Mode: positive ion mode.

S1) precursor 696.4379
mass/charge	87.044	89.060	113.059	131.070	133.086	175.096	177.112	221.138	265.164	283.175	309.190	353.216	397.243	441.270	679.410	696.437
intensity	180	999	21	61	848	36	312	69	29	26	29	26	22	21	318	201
label	C4H7O2+	C4H9O2+ (piece *CCOCCO)	-	C6H11O3+	C6H13O3+ (piece *CCOCCOCCO)	-	C8H17O4+ (piece *CCOCCOCCOCCO)	C10H21O5+ (piece *CCOCCOCCOCCOCCO)	-	-	-	-	-	-	C30H63O16+ loss of NH3	C30H66NO16+ precursor
-> Likely HO-PEG15-OH, OCCOCCOCCOCCOCCOCCOCCOCCOCCOCCOCCOCCOCCOCCOCCO (C30H62O16, [M+NH4]+). Class: Organooxygen compounds. Retention time: 4.4 min.
Ranked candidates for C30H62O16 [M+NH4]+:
0.87 HO-PEG15-OH, OCCOCCOCCOCCOCCOCCOCCOCCOCCOCCOCCOCCOCCOCCOCCO
0.13 something else

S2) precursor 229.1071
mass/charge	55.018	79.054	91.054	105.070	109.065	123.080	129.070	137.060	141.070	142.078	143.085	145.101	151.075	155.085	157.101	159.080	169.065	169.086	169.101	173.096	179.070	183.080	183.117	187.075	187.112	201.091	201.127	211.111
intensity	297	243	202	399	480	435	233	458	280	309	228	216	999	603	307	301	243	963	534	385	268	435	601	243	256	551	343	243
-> Likely formula C11H16O5 ([M+H]+, ion C11H17O5+). Retention time: 4.4 min.

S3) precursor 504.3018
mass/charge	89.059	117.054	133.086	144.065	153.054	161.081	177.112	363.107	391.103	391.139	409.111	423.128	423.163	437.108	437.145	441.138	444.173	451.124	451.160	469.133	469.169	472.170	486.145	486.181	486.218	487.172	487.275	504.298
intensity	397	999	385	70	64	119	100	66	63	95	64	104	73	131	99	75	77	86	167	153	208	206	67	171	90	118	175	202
label	C4H9O2+	C5H9O3+	C6H13O3+	C6H10NO3+	C8H9O3+	C7H13O4+	C8H17O4+	-	-	-	-	-	-	-	-	-	-	-	-	-	-	-	-	-	-	-	C21H43O12+ loss of NH3	C21H46NO12+ precursor
-> Ion formula probably C21H46NO12+. Retention time: 4.4 min.

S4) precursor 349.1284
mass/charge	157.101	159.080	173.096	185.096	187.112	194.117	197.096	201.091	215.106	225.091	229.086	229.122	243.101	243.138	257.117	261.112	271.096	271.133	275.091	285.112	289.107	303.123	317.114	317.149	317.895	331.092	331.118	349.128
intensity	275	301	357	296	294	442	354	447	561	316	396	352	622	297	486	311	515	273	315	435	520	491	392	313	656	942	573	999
label	C12H13+ loss of C6H8O7	C11H11O+ loss of C7H10O6	C12H13O+ loss of C6H8O6	C13H13O+ loss of C5H8O6	C13H15O+ loss of C5H6O6	-	C14H13O+ loss of C4H8O6	C13H13O2+ loss of C5H8O5	C14H15O2+ loss of C4H6O5	C15H13O2+ loss of C3H8O5	C14H13O3+ loss of C4H8O4	C15H17O2+ loss of C3H4O5	C15H15O3+ loss of C3H6O4	C16H19O2+ loss of C2H2O5	C16H17O3+ loss of C2H4O4	C15H17O4+ loss of C3H4O3	C16H15O4+ loss of C2H6O3	C17H19O3+ loss of CH2O4	C15H15O5+ loss of C3H6O2	C17H17O4+ loss of CH2O2 + H2O	C16H17O5+ loss of C2H4O2	C17H19O5+ loss of CH2O2	-	-	-	-	C18H19O6+ loss of H2O	C18H21O7+ precursor
-> Likely formula C18H20O7 ([M+H]+, ion C18H21O7+). Retention time: 4.4 min.

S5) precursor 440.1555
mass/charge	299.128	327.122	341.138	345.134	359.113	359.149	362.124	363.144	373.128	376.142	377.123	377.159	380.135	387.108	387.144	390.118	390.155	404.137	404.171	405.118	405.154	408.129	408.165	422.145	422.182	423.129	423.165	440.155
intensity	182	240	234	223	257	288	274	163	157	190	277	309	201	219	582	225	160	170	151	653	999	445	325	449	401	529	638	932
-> Ion formula probably C20H26NO10+. Retention time: 4.4 min.

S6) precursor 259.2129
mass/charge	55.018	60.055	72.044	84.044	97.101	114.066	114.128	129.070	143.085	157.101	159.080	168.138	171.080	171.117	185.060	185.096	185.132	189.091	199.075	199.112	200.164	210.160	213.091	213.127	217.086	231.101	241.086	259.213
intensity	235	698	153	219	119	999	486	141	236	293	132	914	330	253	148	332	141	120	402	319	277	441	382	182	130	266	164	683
label	C3H3O+	-	C3H6NO+ loss of C9H21N3O	C4H6NO+ loss of C8H21N3O	C7H13+ loss of C5H14N4O2	C4H8N3O+ loss of C8H19NO	C7H16N+ loss of C5H11N3O2	C10H9+ loss of C2H18N4O2	-	-	-	C10H18NO+ loss of C2H9N3O	-	-	-	-	-	-	-	-	C11H22NO2+ loss of CH5N3	C11H20N3O+ loss of CH7NO	-	-	-	-	-	C12H27N4O2+ precursor
-> Likely formula C12H26N4O2 ([M+H]+, ion C12H27N4O2+). Retention time: 4.5 min.

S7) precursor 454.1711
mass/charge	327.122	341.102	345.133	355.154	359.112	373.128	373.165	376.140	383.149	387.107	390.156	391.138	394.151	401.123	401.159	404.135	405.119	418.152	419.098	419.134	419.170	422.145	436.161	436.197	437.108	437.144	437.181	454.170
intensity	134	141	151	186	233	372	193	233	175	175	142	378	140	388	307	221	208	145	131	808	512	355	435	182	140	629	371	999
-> The ion is C21H28NO10+. Retention time: 4.5 min.

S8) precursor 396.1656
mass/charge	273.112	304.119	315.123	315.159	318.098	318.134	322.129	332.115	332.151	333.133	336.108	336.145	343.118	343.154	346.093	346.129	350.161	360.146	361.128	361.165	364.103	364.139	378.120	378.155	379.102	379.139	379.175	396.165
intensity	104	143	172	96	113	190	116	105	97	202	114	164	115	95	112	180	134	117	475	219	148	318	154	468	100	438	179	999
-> The ion is C19H26NO8+. Retention time: 4.5 min.

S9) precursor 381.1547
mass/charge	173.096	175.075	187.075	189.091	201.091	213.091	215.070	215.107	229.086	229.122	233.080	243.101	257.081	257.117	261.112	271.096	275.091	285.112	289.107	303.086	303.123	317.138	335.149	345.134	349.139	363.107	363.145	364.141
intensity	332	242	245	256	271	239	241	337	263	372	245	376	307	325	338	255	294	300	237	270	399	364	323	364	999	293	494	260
label	C12H13O+	C11H11O2+	C12H11O2+ loss of C7H14O6	C12H13O2+ loss of C7H12O6	C13H13O2+ loss of C6H12O6	C14H13O2+ loss of C5H12O6	C13H11O3+ loss of C6H14O5	C14H15O2+ loss of C5H10O6	C14H13O3+ loss of C5H12O5	C15H17O2+ loss of C4H8O6	C13H13O4+ loss of C6H12O4	C15H15O3+ loss of C4H10O5	-	C16H17O3+ loss of C3H8O5	C15H17O4+ loss of C4H8O4	C16H15O4+ loss of C3H10O4	C15H15O5+ loss of C4H10O3	C17H17O4+ loss of C2H8O4	C16H17O5+ loss of C3H8O3	C16H15O6+ loss of C3H10O2	C17H19O5+ loss of C2H6O3	C18H21O5+ loss of CH2O2 + H2O	-	-	-	-	-	-
-> Likely formula C19H24O8 ([M+H]+, ion C19H25O8+). Retention time: 4.5 min.

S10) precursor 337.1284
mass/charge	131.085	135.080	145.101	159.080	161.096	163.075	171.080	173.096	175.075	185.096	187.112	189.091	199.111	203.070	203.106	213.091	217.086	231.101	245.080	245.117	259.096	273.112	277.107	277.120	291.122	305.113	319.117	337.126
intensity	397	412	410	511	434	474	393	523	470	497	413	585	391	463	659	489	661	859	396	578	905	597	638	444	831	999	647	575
label	C10H11+	C9H11O+	C11H13+ loss of C6H8O7	C11H11O+ loss of C6H10O6	C11H13O+ loss of C6H8O6	C10H11O2+ loss of C7H10O5	C12H11O+ loss of C5H10O6	C12H13O+ loss of C5H8O6	C11H11O2+ loss of C6H10O5	C13H13O+ loss of C4H8O6	C13H15O+ loss of C4H6O6	C12H13O2+ loss of C5H8O5	C14H15O+ loss of C3H6O6	C12H11O3+ loss of C5H10O4	C13H15O2+ loss of C4H6O5	C14H13O2+ loss of C3H8O5	C13H13O3+ loss of C4H8O4	C14H15O3+ loss of C3H6O4	C14H13O4+ loss of C3H8O3	C15H17O3+ loss of C2H4O4	C15H15O4+ loss of C2H6O3	C16H17O4+ loss of CH2O2 + H2O	C15H17O5+ loss of C2H4O2	-	C16H19O5+ loss of CH2O2	-	C17H19O6+ loss of H2O	C17H21O7+ precursor
-> The ion is C17H21O7+. Retention time: 4.5 min.

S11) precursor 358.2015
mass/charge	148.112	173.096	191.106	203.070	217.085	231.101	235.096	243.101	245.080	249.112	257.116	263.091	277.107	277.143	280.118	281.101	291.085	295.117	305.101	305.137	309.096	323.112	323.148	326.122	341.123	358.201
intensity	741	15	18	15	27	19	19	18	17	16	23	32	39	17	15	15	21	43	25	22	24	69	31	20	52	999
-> Low-mass fragments fit 148.112 C10H14N+. Candidate ion formulas, none certain: C21H28NO4+ (score 0.25, explains 50%). Retention time: 4.5 min.

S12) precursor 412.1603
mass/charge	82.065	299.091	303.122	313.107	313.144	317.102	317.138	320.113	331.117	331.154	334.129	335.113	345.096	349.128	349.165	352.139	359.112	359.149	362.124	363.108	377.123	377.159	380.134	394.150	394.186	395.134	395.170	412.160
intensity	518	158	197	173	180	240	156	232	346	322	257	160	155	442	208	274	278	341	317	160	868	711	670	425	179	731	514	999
label	C5H8N+	C17H15O5+ loss of C2H11NO4	C17H19O5+ loss of C2H7NO4	C18H17O5+ loss of CH9NO4	-	C17H17O6+ loss of C2H9NO3	C18H21O5+ loss of CH5NO4	C16H18NO6+ loss of C3H8O3	C18H19O6+ loss of CH7NO3	-	C17H20NO6+ loss of C2H6O3	-	C18H17O7+ loss of CH9NO2	C18H21O7+ loss of CH5NO2	-	-	C19H19O7+ loss of 2 H2O + NH3	-	-	-	C19H21O8+ loss of H2O + NH3	-	C18H22NO8+ loss of CH4O	-	-	C19H23O9+ loss of NH3	-	C19H26NO9+ precursor
-> Ion formula probably C19H26NO9+. Retention time: 4.5 min.

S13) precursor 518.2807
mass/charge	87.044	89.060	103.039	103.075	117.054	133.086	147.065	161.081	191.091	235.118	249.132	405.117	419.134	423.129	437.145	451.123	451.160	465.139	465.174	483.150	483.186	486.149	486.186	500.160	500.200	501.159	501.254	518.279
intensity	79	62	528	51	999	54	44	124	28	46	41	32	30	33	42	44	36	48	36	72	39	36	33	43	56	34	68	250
label	C4H7O2+	C4H9O2+	C4H7O3+	C5H11O2+	C5H9O3+	C6H13O3+	C6H11O4+	C7H13O4+	-	C10H19O6+	C11H21O6+	-	-	-	-	-	-	-	-	-	-	-	-	-	-	-	C21H41O13+ loss of NH3	C21H44NO13+ precursor
-> [M+NH4]+ of C21H40O13; a weak lead is COC(=O)COCCOCCOCCOCCOCCOCCOCCOCCOCC(=O)O or something close to it. Retention time: 4.5 min.
Ranked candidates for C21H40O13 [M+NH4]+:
0.35 COC(=O)COCCOCCOCCOCCOCCOCCOCCOCCOCC(=O)O
0.65 something else

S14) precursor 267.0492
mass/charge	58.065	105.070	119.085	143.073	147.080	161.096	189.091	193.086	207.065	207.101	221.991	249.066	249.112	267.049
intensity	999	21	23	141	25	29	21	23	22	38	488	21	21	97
label	C3H8N+	-	-	C10H9N+•	-	-	-	-	-	-	C10H9BrN+ loss of C2H7N	-	-	C12H16BrN2+ precursor
-> [M+H]+ of C12H15BrN2; a weak lead is 5-Bromo-DMT, CN(C)CCc1c[nH]c2ccc(Br)cc12 or something close to it. Retention time: 4.6 min.
Ranked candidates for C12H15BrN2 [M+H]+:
0.35 5-Bromo-DMT, CN(C)CCc1c[nH]c2ccc(Br)cc12
0.05 2-(6-bromo-1H-indol-3-yl)-N,N-dimethylethanamine, CN(C)CCc1c[nH]c2cc(Br)ccc12
0.60 something else

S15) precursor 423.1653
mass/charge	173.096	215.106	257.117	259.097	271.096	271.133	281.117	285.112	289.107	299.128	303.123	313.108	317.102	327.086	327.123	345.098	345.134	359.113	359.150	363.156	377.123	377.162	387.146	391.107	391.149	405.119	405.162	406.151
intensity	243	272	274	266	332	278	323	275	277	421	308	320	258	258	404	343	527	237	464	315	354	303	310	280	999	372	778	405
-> Losses from the precursor: C2H6O to 377.123. Retention time: 4.6 min.

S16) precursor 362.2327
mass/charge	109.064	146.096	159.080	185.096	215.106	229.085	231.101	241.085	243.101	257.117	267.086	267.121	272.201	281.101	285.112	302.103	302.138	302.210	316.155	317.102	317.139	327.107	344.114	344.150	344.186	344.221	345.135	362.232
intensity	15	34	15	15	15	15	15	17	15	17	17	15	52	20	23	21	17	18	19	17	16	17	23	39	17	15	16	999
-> Ion formula probably C21H32NO4+. Retention time: 4.6 min.

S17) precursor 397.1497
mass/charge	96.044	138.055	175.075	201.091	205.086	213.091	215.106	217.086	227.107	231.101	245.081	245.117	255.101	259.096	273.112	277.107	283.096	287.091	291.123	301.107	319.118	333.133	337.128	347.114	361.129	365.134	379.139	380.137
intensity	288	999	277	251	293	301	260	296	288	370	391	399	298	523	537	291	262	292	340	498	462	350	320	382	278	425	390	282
label	-	-	C11H11O2+	C13H13O2+ loss of C6H12O7	C12H13O3+ loss of C7H12O6	C14H13O2+ loss of C5H12O7	C14H15O2+ loss of C5H10O7	C13H13O3+ loss of C6H12O6	C15H15O2+ loss of C4H10O7	C14H15O3+ loss of C5H10O6	C14H13O4+ loss of C5H12O5	C15H17O3+ loss of C4H8O6	C16H15O3+ loss of C3H10O6	C15H15O4+ loss of C4H10O5	C16H17O4+ loss of C3H8O5	C15H17O5+ loss of C4H8O4	C17H15O4+ loss of C2H10O5	C16H15O5+ loss of C3H10O4	C16H19O5+ loss of C3H6O4	C17H17O5+ loss of C2H8O4	C17H19O6+ loss of C2H6O3	C18H21O6+ loss of CH2O2 + H2O	C17H21O7+ loss of C2H4O2	-	-	-	-	-
-> Likely formula C19H24O9 ([M+H]+, ion C19H25O9+). Retention time: 4.6 min.

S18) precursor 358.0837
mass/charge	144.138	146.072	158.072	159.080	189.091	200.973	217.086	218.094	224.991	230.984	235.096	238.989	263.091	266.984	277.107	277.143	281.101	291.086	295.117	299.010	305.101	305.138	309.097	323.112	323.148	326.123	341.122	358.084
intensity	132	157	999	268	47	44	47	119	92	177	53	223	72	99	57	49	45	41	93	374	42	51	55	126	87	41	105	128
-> Reads as calcium adduct ion (CaC10H24NO8S+). Retention time: 4.7 min.

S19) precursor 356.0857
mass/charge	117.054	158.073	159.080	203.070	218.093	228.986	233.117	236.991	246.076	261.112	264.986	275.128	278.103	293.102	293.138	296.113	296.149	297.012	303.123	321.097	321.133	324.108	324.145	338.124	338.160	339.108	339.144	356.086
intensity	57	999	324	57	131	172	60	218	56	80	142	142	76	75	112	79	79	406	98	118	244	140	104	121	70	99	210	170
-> Reads as calcium adduct ion (CaC10H22NO10+). Retention time: 4.7 min.

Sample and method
Mass spectrometer: Orbitrap Fusion Lumos
Preparation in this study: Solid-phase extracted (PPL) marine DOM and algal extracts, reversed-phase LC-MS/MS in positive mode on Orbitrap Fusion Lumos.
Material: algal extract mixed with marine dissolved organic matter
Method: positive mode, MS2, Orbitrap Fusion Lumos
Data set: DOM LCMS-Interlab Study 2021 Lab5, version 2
